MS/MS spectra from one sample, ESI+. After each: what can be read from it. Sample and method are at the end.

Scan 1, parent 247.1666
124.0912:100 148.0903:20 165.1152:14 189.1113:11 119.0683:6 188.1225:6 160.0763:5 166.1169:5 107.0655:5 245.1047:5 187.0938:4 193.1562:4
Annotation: Composition C12H19N6+; not identified further. This scan alone may not settle the call. Some main peaks are unassigned, so the spectrum may be mixed. It comes off at 8.8 min.

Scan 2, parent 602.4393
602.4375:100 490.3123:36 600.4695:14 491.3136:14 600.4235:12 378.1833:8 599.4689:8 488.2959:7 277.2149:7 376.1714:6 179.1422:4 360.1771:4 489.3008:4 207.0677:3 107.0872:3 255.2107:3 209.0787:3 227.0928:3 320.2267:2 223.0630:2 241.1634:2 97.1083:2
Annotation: Best ion formula, uncertain: C34H61NNaO6+. This scan alone may not settle the call. It comes off at 8.8 min.

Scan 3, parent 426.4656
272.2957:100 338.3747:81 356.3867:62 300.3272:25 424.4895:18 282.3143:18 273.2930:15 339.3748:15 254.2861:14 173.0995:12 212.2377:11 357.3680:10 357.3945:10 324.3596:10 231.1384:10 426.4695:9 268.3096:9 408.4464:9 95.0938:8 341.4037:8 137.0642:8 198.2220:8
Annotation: Best ion formula, uncertain: C28H60NO+. This scan alone may not settle the call. It comes off at 8.9 min.

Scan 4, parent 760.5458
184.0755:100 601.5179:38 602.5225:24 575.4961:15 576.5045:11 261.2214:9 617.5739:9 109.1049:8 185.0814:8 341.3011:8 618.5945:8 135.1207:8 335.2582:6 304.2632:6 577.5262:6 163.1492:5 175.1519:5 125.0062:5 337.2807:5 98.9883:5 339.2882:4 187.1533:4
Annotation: Best ion formula, uncertain: C41H79NO9P+. Estimated probability 0.71. It comes off at 8.9 min.
Fragment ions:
- m/z 617.5739 C37H77O6+
- m/z 576.5045 C36H66NO4+
- m/z 335.2582 C21H35O3+
- m/z 261.2214 C18H29O+
- m/z 163.1492 C12H19+

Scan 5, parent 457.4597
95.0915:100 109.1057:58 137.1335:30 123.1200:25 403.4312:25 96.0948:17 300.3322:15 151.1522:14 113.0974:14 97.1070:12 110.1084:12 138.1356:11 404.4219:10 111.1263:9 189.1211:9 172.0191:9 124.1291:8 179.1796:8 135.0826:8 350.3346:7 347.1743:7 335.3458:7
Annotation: Best ion formula, uncertain: C29H61O3+. This ion alone may not settle the call. Some main peaks are unassigned, so the spectrum may be mixed. It comes off at 9.0 min.

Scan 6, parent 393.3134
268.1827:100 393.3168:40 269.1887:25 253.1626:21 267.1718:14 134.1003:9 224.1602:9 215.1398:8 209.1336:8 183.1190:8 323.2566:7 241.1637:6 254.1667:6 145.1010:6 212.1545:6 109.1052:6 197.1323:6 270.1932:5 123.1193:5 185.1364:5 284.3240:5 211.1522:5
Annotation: Best ion formula, uncertain: C28H41O+. This scan alone may not settle the call. Estimated probability 0.84. It comes off at 9.0 min.
Fragment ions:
- m/z 393.3168 precursor
- m/z 268.1827 C19H24O+•
- m/z 209.1336 C16H17+
- m/z 197.1323 C15H17+
- m/z 183.1190 C14H15+
- m/z 145.1010 C11H13+
Structure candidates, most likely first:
- Ergosterol peroxide, CC(C)C(C)C=CC(C)C1CCC2C1(C)CCC1C23C=CC2(CC(O)CCC12C)OO3 as [M+H-2H2O]+, p=19%
- Ergosta-4,6,8(14),22-tetraen-3-one, CC(C)C(C)C=CC(C)C1CCC2=C3C=CC4=CC(=O)CCC4(C)C3CCC21C as [M+H]+, p=13%
- C=C1C(=CC=C2CCCC3(C)C2CCC3C(C)C=CC=CC=O)CC(C)CC1C as [M+H]+, p=8%
- CC(C)C(C)C=CC(C)C1CCC2C3C=CC4=CC(=O)CCC4(C)C3=CCC12C as [M+H]+, p=4%
- none of these, p=56%

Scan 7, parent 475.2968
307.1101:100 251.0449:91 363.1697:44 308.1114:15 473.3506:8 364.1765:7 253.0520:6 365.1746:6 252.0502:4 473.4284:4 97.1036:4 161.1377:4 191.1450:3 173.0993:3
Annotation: Composition C28H44O4P+; not identified further. This scan alone may not settle the call. It comes off at 9.0 min.

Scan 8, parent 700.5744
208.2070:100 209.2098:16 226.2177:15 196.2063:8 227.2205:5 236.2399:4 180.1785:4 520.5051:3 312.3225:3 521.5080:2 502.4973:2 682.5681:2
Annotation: Likely the lipid HexCer 34:1;O2 (C40H77NO8, [M+H]+). Estimated probability 0.83. It comes off at 9.0 min.
Fragment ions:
- m/z 236.2399 C16H30N+
- m/z 226.2177 C14H28NO+
- m/z 208.2070 C14H26N+
- m/z 196.2063 C13H26N+

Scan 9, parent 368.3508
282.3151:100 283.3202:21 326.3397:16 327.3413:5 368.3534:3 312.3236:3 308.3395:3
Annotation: Composition C23H46NO2+; not identified further. This scan alone may not settle the call. Estimated probability 0.93. It comes off at 9.1 min.
Fragment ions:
- m/z 368.3534 precursor
- m/z 282.3151 C19H40N+ (loss of C4H6O2)

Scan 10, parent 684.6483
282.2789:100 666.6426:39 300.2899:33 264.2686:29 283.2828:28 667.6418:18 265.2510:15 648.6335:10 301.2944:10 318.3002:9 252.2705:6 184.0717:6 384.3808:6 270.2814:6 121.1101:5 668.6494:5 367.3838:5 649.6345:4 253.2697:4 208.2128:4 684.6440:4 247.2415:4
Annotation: Tentatively the lipid Cer 42:0;O4 (C42H85NO5, [M+H]+). Estimated probability 0.52. It comes off at 9.1 min.
Fragment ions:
- m/z 666.6426 C42H84NO4+ (loss of H2O)
- m/z 648.6335 C42H82NO3+ (loss of 2 H2O)
- m/z 318.3002 C18H40NO3+
- m/z 300.2899 C18H38NO2+
- m/z 282.2789 C18H36NO+
- m/z 270.2814 C17H36NO+
- m/z 264.2686 C18H34N+
- m/z 252.2705 C17H34N+

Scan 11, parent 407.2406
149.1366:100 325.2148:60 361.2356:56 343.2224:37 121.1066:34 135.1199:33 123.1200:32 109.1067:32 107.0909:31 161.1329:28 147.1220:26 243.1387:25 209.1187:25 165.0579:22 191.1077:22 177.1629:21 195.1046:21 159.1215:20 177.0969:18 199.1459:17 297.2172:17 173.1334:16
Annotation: Low-mass fragments fit 173.1334 C13H17+, 161.1329 C12H17+. It comes off at 9.1 min.

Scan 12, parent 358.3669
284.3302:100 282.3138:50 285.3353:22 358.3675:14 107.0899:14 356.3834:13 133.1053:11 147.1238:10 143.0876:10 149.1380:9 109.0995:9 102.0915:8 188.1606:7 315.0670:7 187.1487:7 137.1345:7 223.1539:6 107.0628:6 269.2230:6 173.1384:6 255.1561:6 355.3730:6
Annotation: Composition C22H48NO2+; not identified further. It comes off at 9.1 min.

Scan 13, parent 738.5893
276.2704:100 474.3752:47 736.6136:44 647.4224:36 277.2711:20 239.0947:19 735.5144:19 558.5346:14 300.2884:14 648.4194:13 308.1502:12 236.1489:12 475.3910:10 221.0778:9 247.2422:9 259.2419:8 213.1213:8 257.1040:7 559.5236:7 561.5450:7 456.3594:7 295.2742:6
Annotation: Best ion formula, uncertain: C43H80NO8+. Estimated probability 0.68. It comes off at 9.3 min.
Fragment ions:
- m/z 561.5450 C41H69+
- m/z 559.5236 C41H67+
- m/z 474.3752 C30H50O4+•
- m/z 308.1502 C16H22NO5+
- m/z 276.2704 C19H34N+
- m/z 259.2419 C19H31+
- m/z 257.1040 C12H17O6+
- m/z 247.2422 C18H31+
- m/z 239.0947 C15H13NO2+•
- m/z 236.1489 C10H22NO5+

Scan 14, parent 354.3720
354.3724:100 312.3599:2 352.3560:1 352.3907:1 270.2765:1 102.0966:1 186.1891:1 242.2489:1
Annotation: Composition C23H48NO+; not identified further. This scan alone may not settle the call. It comes off at 9.3 min.

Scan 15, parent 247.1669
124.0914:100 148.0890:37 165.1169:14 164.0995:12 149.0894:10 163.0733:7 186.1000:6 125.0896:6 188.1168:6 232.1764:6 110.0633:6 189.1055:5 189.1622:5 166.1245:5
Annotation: Best ion formula, uncertain: C12H19N6+. The call may need more than this one scan. Some main peaks are unassigned, so the spectrum may be mixed. It comes off at 9.3 min.

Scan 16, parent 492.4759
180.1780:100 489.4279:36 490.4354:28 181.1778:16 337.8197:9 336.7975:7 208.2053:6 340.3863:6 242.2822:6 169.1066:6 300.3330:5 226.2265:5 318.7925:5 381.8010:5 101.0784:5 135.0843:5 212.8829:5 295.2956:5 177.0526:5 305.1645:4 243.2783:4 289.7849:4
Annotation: Best ion formula, uncertain: C32H62NO2+. This scan alone may not settle the call. Some main peaks are unassigned, so the spectrum may be mixed. It comes off at 9.3 min.

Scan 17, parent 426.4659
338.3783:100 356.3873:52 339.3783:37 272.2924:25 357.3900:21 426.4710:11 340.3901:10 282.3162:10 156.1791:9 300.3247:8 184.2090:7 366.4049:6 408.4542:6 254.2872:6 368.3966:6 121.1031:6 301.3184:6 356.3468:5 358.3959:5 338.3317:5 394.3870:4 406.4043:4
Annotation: Best ion formula, uncertain: C28H60NO+. This scan alone may not settle the call. It comes off at 9.4 min.

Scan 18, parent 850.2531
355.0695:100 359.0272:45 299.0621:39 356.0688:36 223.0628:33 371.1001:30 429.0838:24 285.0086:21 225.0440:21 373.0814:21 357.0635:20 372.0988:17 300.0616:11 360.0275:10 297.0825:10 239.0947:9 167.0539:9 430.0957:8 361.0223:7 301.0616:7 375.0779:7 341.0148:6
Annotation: Likely siloxane background ion. Estimated probability 0.95. It comes off at 9.4 min.

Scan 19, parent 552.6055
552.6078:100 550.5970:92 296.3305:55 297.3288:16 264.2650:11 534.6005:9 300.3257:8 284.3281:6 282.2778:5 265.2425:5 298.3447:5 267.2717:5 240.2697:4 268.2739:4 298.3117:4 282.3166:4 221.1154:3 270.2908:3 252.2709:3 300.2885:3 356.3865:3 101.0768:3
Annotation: Best ion formula, uncertain: C37H78NO+. This scan alone may not settle the call. It comes off at 9.5 min.

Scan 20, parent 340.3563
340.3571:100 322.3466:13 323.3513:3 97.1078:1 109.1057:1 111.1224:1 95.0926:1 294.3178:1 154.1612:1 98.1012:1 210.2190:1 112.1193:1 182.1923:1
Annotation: Ion C22H46NO+, likely [M+H]+ of C22H45NO; structure open. Estimated probability 0.90. It comes off at 9.5 min.
Fragment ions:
- m/z 340.3571 precursor
- m/z 322.3466 C22H44N+ (loss of H2O)
- m/z 294.3178 C20H40N+ (loss of C2H6O)
- m/z 182.1923 C12H24N+
Structure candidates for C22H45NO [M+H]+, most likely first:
- 2-[[(Z)-icos-11-enyl]amino]ethanol, CCCCCCCCC=CCCCCCCCCCCNCCO, p=28%
- 3-(nonadec-1-enylamino)propan-1-ol, CCCCCCCCCCCCCCCCCC=CNCCCO, p=6%
- CCCCCCCCCCCCCCCCC1CCC(O)C(C)N1 (in silico), p=3%
- none of these, p=63%

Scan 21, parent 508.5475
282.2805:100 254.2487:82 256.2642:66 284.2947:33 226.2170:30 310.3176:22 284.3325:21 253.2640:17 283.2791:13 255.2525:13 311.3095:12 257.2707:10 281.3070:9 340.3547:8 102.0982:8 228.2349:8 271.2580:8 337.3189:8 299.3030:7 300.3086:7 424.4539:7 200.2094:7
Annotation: Composition C34H70NO+; not identified further. This scan alone may not settle the call. Estimated probability 0.91. It comes off at 9.7 min.
Fragment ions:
- m/z 424.4539 C28H58NO+ (loss of C6H12)
- m/z 284.3325 C19H42N+
- m/z 284.2947 C18H38NO+
- m/z 282.2805 C18H36NO+
- m/z 256.2642 C16H34NO+
- m/z 254.2487 C16H32NO+
- m/z 228.2349 C14H30NO+
- m/z 226.2170 C14H28NO+
Structure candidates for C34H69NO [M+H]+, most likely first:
- N-octadecylhexadecanamide, CCCCCCCCCCCCCCCCCCNC(=O)CCCCCCCCCCCCCCC, p=13%
- none of these, p=87%

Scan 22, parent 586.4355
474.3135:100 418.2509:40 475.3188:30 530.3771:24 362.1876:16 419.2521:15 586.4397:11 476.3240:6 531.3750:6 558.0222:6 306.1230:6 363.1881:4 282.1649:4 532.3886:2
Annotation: Ion C36H61NO3P+, likely [M+H]+ of C36H60NO3P; structure open. Likely class: Benzene and substituted derivatives. Estimated probability 0.82. It comes off at 9.7 min.
Fragment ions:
- m/z 586.4397 precursor
- m/z 530.3771 C32H53NO3P+ (loss of C4H8)
- m/z 474.3135 C28H45NO3P+
- m/z 418.2509 C24H37NO3P+
- m/z 362.1876 C20H29NO3P+
Structure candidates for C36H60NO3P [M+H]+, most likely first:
- CCCCN(CCCC)P(=O)(Oc1ccc(C(C)(C)C)cc1C(C)(C)C)Oc1ccc(C(C)(C)C)cc1C(C)(C)C (in silico), p=11%
- CC(C)(C)c1cc(C(C)(C)C)c(OP(N)(=O)Oc2c(C(C)(C)C)cc(C(C)(C)C)cc2C(C)(C)C)c(C(C)(C)C)c1 (in silico), p=3%
- none of these, p=86%

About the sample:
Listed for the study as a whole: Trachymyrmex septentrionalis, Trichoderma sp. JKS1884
MS platform: maXis
Material: fungus garden
Treatment: Trichoderma sp. JKS1884
Time: day 4
Extract: dichloromethane:methanol 2:1
Project: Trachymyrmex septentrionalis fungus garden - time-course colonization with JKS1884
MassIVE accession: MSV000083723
